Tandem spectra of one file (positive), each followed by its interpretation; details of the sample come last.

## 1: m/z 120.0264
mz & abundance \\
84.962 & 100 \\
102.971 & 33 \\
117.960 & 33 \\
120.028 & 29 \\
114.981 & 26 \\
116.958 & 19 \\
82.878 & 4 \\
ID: Reads as inorganic or metal-containing ion. This scan alone may not settle the call. Retention time: 10.0 min.

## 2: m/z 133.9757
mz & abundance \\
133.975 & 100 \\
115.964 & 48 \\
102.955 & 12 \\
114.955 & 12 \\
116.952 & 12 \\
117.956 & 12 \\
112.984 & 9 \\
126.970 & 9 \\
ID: Reads as inorganic or metal-containing ion. Retention time: 10.0 min.

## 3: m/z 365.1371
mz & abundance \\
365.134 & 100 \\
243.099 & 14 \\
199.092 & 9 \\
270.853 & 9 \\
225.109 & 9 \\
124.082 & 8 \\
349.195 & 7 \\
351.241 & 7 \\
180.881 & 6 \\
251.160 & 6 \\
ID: Ion formula probably C20H22NaO5+. Another ion of the same compound would help confirm this. Retention time: 9.4 min.

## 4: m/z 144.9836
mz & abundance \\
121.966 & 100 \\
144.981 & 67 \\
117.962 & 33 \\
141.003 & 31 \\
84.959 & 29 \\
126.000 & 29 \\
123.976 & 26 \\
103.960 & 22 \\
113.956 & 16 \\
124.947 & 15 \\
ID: Ion formula probably C5H2N2NaS+. This scan alone may not settle the call. Much of the strong signal is not assigned to this ion. Retention time: 10.0 min.

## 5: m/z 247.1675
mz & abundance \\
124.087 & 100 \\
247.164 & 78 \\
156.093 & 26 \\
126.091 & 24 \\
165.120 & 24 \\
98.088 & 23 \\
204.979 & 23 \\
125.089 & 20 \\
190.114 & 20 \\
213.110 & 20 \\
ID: Ion formula probably C12H19N6+. This scan alone may not settle the call. Retention time: 10.0 min.

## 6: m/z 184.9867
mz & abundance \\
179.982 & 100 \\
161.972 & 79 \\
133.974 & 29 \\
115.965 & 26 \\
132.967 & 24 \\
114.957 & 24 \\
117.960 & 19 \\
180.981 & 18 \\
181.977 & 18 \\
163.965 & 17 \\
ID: Reads as inorganic or metal-containing ion. This scan alone may not settle the call. Retention time: 10.0 min.

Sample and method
Instrument: maXis
Run type: blank
Method: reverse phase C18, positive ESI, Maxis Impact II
Title: Lululemon clothes study
Tags: clothes, beauty
